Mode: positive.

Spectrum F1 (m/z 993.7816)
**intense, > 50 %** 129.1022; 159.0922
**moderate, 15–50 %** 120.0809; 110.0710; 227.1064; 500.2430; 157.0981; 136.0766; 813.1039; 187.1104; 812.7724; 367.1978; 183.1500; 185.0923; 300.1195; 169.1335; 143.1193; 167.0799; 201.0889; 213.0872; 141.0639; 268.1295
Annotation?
Low-mass fragments fit 169.1335 C9H17N2O+. No confident formula. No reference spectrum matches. Retention 6.7 min.

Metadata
Source: Homo sapiens
MS platform: maXis
Preparation in this study: 2013 protocol into aqueous and organic fractions; UPLC-QTOF MS on a maXis instrument.
Method: aqueous extract, maXis
Material: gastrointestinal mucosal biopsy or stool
Study: Human dataset
